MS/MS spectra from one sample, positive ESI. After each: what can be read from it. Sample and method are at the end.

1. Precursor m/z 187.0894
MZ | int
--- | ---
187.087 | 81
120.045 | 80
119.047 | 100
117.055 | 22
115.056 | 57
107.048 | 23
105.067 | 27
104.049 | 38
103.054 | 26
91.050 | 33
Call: Ranked ion formulas (unconfirmed): C8H15N2OS+, score 0.23. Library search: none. Retention 622 s.

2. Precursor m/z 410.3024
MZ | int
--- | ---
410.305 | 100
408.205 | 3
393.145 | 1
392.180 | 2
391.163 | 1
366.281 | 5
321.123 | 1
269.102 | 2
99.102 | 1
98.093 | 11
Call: No formula scored well. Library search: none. Retention 623 s.

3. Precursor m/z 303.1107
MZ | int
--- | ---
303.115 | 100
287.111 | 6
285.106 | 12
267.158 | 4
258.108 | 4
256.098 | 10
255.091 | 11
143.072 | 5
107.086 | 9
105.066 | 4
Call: Fragments with one fitting formula: 107.086 C8H11+. No formula scored well. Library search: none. Retention 625 s.

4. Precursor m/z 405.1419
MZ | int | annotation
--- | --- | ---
405.145 | 95 | precursor
388.137 | 27 | 
387.136 | 100 | C23H19N2O4+ (H2O lost)
369.125 | 12 | C23H17N2O3+ (2 H2O lost)
281.109 | 8 | 
269.101 | 20 | 
268.102 | 25 | 
267.094 | 9 | C12H15N2O5+
256.099 | 11 | 
255.092 | 16 | C18H11N2+
Call: Ion C23H21N2O5+, likely [M+H]+ of C23H20N2O5; structure open. This scan alone may not settle the call. Retention 626 s.
Chance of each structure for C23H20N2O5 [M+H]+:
  CC(=O)C1=C(O)C(=O)N(CCc2c[nH]c3ccccc23)C1c1ccc(C(=O)O)cc1, p=16%
  CC(=O)C1C(=O)C(=O)N(CCc2c[nH]c3ccccc23)C1c1ccccc1C(=O)O, p=11%
  CC(=O)C1=C(O)C(=O)N(CCc2c[nH]c3ccccc23)C1c1ccccc1C(=O)O, p=9%
  not listed, p=64%

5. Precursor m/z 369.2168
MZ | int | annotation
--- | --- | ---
369.217 | 100 | precursor
367.206 | 3 | 
352.209 | 7 | 
351.208 | 28 | C22H27N2O2+ (H2O lost)
124.072 | 3 | 
118.063 | 4 | C8H8N+
115.049 | 3 | C4H7N2O2+
108.079 | 9 | C7H10N+
107.067 | 3 | 
106.066 | 10 | C7H8N+
Call: Ion C22H29N2O3+, likely [M+H]+ of C22H28N2O3; structure open. Retention 630 s.

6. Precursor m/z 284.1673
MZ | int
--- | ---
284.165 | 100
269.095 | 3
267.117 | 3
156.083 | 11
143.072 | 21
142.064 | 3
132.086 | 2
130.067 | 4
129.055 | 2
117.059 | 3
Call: Ranked ion formulas (unconfirmed): C15H26NO2S+, score 0.26. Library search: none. Retention 634 s.

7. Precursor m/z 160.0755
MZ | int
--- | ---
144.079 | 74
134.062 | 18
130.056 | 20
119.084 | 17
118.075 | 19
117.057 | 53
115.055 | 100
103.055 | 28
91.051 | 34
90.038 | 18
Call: Ion C10H10NO+, likely [M+H]+ of C10H9NO; structure open. Some main peaks are unassigned, so the spectrum may be mixed. Retention 635 s.

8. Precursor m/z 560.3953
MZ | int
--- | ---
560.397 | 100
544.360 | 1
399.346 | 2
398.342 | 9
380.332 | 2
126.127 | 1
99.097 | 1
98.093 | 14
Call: Best ion formula, uncertain: C33H54NO6+. Retention 636 s.

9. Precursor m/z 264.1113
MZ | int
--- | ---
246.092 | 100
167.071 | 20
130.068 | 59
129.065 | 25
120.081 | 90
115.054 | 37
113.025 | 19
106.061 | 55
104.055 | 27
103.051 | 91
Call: Fragments with one fitting formula: 115.054 C9H7+. No formula scored well. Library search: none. Retention 637 s.

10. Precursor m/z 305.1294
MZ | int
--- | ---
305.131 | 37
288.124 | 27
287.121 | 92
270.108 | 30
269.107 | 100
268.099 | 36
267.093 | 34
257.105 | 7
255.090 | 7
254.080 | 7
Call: Best ion formula, uncertain: C19H17N2O2+. Retention 638 s.

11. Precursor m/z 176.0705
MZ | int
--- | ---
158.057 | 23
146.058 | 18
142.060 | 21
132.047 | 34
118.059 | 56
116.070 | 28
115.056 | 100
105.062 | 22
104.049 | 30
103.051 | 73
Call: Ion C10H10NO2+, likely [M+H]+ of C10H9NO2; structure open. Some main peaks are unassigned, so the spectrum may be mixed. Retention 639 s.

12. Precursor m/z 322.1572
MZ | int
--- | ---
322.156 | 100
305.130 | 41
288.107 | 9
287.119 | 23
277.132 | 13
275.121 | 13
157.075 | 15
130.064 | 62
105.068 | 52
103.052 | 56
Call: Precursor loses NH3 to 305.130, H2O + NH3 to 287.119, CH3NO to 277.132. Ranked ion formulas (unconfirmed): C19H20N3O2+, score 0.32. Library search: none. Retention 640 s.

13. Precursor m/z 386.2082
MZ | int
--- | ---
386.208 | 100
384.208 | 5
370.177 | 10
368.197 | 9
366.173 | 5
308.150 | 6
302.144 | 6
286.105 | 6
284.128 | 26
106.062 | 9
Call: Precursor loses H2O to 368.197. Ranked ion formulas (unconfirmed): C19H33NO5P+, score 0.81. If right, neutral C19H32NO5P, [M+H]+. Assuming C19H33NO5P+: fragments: 370.177 C18H29NO5P+, 368.197 C19H31NO4P+. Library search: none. Retention 641 s.

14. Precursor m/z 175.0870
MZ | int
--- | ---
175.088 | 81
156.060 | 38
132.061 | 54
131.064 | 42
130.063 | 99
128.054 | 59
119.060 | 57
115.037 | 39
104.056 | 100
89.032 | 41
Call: No formula scored well. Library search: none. Retention 648 s.

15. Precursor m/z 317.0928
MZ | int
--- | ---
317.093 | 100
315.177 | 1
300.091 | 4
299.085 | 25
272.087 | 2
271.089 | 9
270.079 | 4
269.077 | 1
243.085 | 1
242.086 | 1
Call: Ranked ion formulas (unconfirmed): C16H17N2O3S+, score 0.29. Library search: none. Retention 649 s.

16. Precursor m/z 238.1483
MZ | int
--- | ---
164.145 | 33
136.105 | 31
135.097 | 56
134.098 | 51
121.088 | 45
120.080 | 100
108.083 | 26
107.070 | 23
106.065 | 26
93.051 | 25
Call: Precursor loses C2H2O3 to 164.145. Fragments with one fitting formula: 107.070 C4H11O3+. No formula scored well. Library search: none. Retention 650 s.

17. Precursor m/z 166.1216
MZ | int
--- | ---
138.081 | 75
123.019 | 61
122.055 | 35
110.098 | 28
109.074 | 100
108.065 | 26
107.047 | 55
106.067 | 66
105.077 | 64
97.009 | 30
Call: Precursor loses C3H9N to 107.047. Fragments with one fitting formula: 110.098 C7H12N+. No formula scored well. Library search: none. Retention 650 s.

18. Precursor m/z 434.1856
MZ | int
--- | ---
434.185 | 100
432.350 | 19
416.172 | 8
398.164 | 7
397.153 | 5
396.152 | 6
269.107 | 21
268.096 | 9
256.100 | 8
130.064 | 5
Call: Precursor loses H2O to 416.172, 2 H2O to 398.164. No formula scored well. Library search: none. Retention 652 s.

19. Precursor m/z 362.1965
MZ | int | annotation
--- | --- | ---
360.177 | 9 | 
345.184 | 19 | 
344.185 | 100 | C20H26NO4+ (H2O lost)
289.162 | 14 | 
288.161 | 31 | C17H22NO3+ (C3H6O2 lost)
258.120 | 9 | 
130.062 | 5 | 
115.041 | 8 | 
107.065 | 12 | 
106.064 | 77 | C7H8N+
Call: Best ion formula, uncertain: C20H28NO5+. Retention 653 s.

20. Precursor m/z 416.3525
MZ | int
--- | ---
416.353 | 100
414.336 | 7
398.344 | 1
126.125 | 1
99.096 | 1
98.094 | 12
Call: Best ion formula, uncertain: C27H46NO2+. This scan alone may not settle the call. Retention 660 s.

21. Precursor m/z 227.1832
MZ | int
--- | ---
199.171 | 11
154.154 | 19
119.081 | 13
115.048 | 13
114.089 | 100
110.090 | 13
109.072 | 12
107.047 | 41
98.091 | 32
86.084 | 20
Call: No formula scored well. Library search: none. Retention 661 s.

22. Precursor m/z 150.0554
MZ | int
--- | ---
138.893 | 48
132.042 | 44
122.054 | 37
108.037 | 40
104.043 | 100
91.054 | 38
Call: Ion C8H8NO2+, likely [M+H]+ of C8H7NO2; structure open. Some main peaks are unassigned, so the spectrum may be mixed. Retention 667 s.

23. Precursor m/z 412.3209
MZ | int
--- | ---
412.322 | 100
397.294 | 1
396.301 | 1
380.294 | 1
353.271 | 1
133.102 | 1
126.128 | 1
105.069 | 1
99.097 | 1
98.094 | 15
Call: The ion is C27H42NO2+. Retention 669 s.

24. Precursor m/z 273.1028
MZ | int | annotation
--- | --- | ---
273.102 | 100 | precursor
271.124 | 3 | 
256.099 | 17 | 
255.092 | 8 | C18H11N2+ (H2O lost)
254.080 | 3 | 
253.102 | 3 | 
128.045 | 3 | 
116.043 | 3 | 
115.060 | 2 | 
105.063 | 4 | 
Call: Best ion formula, uncertain: C18H13N2O+. Retention 670 s.

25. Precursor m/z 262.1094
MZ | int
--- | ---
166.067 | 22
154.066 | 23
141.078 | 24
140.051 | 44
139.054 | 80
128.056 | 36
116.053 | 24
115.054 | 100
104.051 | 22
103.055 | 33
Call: Ranked ion formulas (unconfirmed): C11H20NO4S+, score 0.14. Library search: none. Retention 672 s.

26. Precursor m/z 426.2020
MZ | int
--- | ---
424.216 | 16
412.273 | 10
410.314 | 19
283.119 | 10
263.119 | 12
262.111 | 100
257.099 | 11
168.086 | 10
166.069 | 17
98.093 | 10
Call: Ranked ion formulas (unconfirmed): C23H28N3O5+, score 0.17. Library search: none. Retention 673 s.

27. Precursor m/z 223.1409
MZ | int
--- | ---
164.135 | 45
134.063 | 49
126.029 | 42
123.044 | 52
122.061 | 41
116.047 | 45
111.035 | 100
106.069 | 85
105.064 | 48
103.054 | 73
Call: Fragments with one fitting formula: 105.064 C3H9N2O2+. No formula scored well. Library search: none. Retention 675 s.

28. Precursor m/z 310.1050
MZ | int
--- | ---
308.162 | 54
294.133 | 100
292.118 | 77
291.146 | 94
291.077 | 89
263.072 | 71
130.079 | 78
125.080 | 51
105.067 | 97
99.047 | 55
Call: No formula scored well. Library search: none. Retention 679 s.

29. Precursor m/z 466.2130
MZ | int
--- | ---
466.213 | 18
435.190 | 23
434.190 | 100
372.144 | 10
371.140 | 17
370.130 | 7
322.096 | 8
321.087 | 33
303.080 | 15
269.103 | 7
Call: Ranked ion formulas (unconfirmed): C27H33NO4P+, score 0.71. If right, neutral C27H32NO4P, [M+H]+. Assuming C27H33NO4P+: peaks explained: 434.190 C26H29NO3P+, 371.140 C21H24O4P+. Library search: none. Retention 682 s.

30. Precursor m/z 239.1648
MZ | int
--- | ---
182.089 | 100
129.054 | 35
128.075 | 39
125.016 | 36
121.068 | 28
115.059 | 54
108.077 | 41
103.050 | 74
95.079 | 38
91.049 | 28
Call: No formula scored well. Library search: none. Retention 683 s.

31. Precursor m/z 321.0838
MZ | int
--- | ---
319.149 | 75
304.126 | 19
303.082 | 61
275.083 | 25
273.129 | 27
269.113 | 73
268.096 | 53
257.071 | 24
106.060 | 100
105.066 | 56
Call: No formula scored well. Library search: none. Retention 685 s.

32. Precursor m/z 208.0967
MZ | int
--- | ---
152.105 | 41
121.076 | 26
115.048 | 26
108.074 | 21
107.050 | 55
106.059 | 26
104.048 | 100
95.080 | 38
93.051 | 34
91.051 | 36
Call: Ion C11H14NO3+, likely [M+H]+ of C11H13NO3; structure open. Some main peaks are unassigned, so the spectrum may be mixed. Retention 689 s.

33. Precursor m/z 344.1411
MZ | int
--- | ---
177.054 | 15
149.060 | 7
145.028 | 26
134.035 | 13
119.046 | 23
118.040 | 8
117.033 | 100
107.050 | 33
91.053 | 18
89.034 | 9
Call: Ranked ion formulas (unconfirmed): C18H22N3O2S+, score 0.12. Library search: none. Retention 689 s.

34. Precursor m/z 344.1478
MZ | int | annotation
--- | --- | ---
344.147 | 15 | precursor
266.118 | 16 | C17H16NO2+ (C2H6O3 lost)
149.064 | 12 | 
145.028 | 30 | C9H5O2+
134.037 | 15 | 
119.049 | 19 | C8H7O+
118.040 | 15 | 
117.033 | 100 | C8H5O+
107.048 | 24 | C7H7O+
91.048 | 24 | 
Call: [M+H]+ of C19H21NO5; best candidate, uncertain: n-feruloyl-3-methoxytyramine, COc1cc(C=CC(=O)NCCc2ccc(O)c(OC)c2)ccc1O. Class: Cinnamic acids and derivatives. Retention 690 s.
Chance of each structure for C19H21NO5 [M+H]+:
  n-feruloyl-3-methoxytyramine, COc1cc(C=CC(=O)NCCc2ccc(O)c(OC)c2)ccc1O, p=60%
  not listed, p=40%

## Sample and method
Sample origin: Bacillus tequilensis
Mass spectrometer: micrOTOF-Q II
Study design: Marine bacteria isolated from Brazilian waters were grown in A1 liquid medium and extracted with ethyl acetate. The design compares different isolates against a medium-only control.
Preparation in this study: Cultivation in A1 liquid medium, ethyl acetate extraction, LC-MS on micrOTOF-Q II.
This injection: strain: BRB-191; material: bacterial culture extract; medium: A1 liquid medium; extract: ethyl acetate; method: micrOTOF-Q II
Title: Marine Bacteria from Sao / Brazil
MassIVE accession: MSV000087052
